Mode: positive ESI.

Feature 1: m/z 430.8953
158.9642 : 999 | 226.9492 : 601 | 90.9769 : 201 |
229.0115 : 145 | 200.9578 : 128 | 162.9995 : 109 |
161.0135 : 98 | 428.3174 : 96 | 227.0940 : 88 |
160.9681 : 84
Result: Likely inorganic or metal-containing ion. Estimated probability 0.80. RT = 724 s

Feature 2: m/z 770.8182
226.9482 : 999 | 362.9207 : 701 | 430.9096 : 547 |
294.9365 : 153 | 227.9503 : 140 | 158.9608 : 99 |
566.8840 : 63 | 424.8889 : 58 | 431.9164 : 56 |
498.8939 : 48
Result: Reads as salt cluster ion (C9H11O22PNa10K+). Estimated probability 0.65. RT = 793 s

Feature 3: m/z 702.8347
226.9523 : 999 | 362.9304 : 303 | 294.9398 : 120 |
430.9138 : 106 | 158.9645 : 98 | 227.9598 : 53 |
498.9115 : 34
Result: Reads as salt cluster ion (C7H9N2O21Na9K+). Estimated probability 0.57. RT = 755 s

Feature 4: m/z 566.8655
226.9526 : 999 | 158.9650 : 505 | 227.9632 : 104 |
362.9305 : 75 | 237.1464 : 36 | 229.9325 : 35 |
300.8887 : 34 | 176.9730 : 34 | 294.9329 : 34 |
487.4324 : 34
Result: Likely inorganic or metal-containing ion. Estimated probability 0.80. RT = 657 s

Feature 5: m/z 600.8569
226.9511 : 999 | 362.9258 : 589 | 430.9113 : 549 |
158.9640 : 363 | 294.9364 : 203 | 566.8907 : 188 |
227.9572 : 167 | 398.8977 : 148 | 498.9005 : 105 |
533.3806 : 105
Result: Likely inorganic or metal-containing ion. A better scan would help confirm this. Estimated probability 0.57. RT = 792 s

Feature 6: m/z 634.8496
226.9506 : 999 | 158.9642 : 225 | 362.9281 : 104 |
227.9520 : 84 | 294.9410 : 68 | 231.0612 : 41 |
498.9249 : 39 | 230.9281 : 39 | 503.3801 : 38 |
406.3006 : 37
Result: Likely inorganic or metal-containing ion. Estimated probability 0.80. RT = 622 s

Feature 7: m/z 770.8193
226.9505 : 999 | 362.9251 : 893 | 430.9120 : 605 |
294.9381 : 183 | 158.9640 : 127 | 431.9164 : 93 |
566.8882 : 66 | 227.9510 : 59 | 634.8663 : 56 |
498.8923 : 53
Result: Reads as salt cluster ion (C9H11O22PNa10K+). Estimated probability 0.65. RT = 727 s

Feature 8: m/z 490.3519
104.1076 : 999 [C5H14NO+] | 132.0997 : 505 | 184.0764 : 210 [C12H10NO+] |
328.8741 : 186 | 178.1089 : 153 [C7H16NO4+] | 303.9114 : 113 |
148.1229 : 111 | 432.2847 : 111 | 336.9206 : 108 |
123.1145 : 104
Result: Ion formula probably C29H48NO5+. Estimated probability 0.80. RT = 376 s

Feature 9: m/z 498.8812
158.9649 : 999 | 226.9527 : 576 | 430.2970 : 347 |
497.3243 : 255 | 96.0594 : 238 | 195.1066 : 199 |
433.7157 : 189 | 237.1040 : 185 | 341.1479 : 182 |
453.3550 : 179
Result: Likely inorganic or metal-containing ion. A better scan would help confirm this. Estimated probability 0.65. RT = 567 s

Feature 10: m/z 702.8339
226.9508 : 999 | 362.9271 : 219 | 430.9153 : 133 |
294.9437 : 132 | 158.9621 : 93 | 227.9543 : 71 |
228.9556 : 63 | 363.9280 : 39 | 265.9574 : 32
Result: Reads as salt cluster ion (C7H9N2O21Na9K+). Estimated probability 0.57. RT = 723 s

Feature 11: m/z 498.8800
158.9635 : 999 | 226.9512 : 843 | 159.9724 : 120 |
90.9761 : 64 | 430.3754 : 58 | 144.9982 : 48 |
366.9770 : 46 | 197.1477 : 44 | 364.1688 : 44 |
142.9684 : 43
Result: Likely inorganic or metal-containing ion. Estimated probability 0.80. RT = 723 s

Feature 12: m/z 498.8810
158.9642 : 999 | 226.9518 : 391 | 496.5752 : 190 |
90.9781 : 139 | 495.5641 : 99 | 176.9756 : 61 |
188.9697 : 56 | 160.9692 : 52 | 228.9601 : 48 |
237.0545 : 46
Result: Likely inorganic or metal-containing ion. A better scan would help confirm this. Estimated probability 0.78. RT = 657 s

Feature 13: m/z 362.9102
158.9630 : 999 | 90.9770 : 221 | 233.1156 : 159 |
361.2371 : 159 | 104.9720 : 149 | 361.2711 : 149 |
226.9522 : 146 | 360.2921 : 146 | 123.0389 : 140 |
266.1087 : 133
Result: Likely inorganic or metal-containing ion. A better scan would help confirm this. Estimated probability 0.74. RT = 596 s

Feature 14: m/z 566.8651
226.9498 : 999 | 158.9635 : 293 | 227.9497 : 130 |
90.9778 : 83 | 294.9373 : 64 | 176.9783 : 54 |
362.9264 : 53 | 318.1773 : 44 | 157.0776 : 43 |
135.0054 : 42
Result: Likely inorganic or metal-containing ion. Estimated probability 0.80. RT = 624 s

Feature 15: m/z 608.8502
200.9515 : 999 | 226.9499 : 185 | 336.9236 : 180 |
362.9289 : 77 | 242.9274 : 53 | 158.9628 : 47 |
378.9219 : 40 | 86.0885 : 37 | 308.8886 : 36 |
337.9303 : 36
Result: Likely inorganic or metal-containing ion. A better scan would help confirm this. Estimated probability 0.71. RT = 791 s

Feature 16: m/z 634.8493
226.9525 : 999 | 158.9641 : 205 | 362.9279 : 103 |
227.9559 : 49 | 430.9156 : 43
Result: Likely inorganic or metal-containing ion. Estimated probability 0.80. RT = 790 s

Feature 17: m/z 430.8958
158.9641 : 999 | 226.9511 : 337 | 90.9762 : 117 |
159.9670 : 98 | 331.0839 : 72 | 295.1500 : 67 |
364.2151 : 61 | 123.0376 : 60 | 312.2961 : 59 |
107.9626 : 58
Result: Likely inorganic or metal-containing ion. Estimated probability 0.80. RT = 756 s

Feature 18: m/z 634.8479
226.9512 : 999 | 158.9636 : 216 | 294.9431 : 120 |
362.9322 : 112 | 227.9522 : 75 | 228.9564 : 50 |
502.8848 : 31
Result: Likely inorganic or metal-containing ion. Estimated probability 0.80. RT = 688 s

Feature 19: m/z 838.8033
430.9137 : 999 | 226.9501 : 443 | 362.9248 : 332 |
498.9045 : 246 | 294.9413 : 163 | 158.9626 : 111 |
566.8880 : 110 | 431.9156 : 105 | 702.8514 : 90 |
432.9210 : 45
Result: Reads as salt cluster ion (C9H11N2O25Na11K+). Estimated probability 0.71. RT = 742 s

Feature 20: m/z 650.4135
184.0732 : 999 [C5H15NO4P+] | 467.3733 : 176 | 185.0784 : 159 |
470.3834 : 150 | 468.3682 : 127 | 561.2925 : 103 |
577.3184 : 101 | 226.9579 : 96 | 339.2917 : 92 |
522.5079 : 92
Result: A weak lead: LPC 28:7, C36H60NO7P, [M+H]+. Estimated probability 0.58. RT = 449 s

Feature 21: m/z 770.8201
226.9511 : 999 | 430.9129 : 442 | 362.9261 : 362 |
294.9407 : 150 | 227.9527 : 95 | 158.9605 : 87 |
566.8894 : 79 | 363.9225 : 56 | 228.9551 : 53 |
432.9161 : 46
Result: Reads as salt cluster ion (C8H13O23S2Na10+). Estimated probability 0.84. RT = 760 s

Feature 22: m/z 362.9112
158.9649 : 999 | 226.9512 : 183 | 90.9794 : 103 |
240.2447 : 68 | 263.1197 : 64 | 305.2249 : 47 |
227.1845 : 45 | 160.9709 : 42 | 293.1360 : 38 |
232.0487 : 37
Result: Likely inorganic or metal-containing ion. A better scan would help confirm this. Estimated probability 0.66. RT = 790 s

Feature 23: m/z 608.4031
184.0724 : 999 [C5H15NO4P+] | 185.0789 : 114 | 174.1137 : 95 [C8H16NO3+] |
467.3464 : 83 | 606.4041 : 82 | 487.2306 : 75 |
605.4320 : 75 | 342.1310 : 68 | 381.7270 : 68 |
124.9995 : 67 [C2H6O4P+]
Result: A weak lead: LPC 26:5, C34H60NO7P, [M+H-H2O]+. A better scan would help confirm this. Estimated probability 0.67. RT = 413 s

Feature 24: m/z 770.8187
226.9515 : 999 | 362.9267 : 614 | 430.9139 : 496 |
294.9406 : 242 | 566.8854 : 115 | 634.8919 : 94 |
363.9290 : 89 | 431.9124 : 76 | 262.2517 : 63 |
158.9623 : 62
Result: Reads as salt cluster ion (C9H11O22PNa10K+). Estimated probability 0.65. RT = 659 s

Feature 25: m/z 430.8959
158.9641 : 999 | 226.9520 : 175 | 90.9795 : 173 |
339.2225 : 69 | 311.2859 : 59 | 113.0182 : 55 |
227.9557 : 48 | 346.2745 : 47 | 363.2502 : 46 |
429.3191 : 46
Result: Likely inorganic or metal-containing ion. Estimated probability 0.80. RT = 622 s

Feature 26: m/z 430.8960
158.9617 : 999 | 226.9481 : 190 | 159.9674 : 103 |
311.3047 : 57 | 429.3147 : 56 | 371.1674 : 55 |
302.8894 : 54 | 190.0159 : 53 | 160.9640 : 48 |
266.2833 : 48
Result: Likely inorganic or metal-containing ion. Estimated probability 0.80. RT = 690 s

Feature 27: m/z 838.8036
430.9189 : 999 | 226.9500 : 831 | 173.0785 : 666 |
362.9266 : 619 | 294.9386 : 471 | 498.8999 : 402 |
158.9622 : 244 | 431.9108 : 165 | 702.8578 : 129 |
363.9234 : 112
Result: Reads as salt cluster ion (C9H11N2O25Na11K+). Estimated probability 0.71. RT = 711 s

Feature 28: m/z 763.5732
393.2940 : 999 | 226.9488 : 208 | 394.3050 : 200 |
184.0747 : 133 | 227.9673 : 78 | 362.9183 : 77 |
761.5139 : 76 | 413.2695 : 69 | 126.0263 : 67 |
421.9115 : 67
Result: Ion formula probably C44H80N2O6P+. RT = 555 s

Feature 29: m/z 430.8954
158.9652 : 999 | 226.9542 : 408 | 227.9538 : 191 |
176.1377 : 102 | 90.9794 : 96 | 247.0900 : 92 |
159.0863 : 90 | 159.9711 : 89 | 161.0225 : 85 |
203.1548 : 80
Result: Likely inorganic or metal-containing ion. Estimated probability 0.80. RT = 658 s

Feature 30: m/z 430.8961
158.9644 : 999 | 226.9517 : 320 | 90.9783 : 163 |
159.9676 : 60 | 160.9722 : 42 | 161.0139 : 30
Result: Likely inorganic or metal-containing ion. Estimated probability 0.80. RT = 790 s

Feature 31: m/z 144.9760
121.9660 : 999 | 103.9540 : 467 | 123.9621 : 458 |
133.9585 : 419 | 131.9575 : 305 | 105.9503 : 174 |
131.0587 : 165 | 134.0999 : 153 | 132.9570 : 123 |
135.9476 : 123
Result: Likely inorganic or metal-containing ion. Estimated probability 0.80. RT = 749 s

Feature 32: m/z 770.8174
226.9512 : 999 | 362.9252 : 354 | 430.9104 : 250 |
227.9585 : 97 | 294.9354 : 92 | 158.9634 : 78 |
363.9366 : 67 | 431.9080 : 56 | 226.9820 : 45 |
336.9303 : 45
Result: Reads as salt cluster ion (C9H11O22PNa10K+). Estimated probability 0.65. RT = 630 s

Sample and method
Species: Acropora yongei
Mass spectrometer: maXis
Run details: extract: 70% methanol; method: C18 UPLC, positive ESI, maXis Q-TOF; material: coral tissue extract
Study: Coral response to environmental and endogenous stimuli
Keywords: coral, bleaching, growth, ontogeny
Accession: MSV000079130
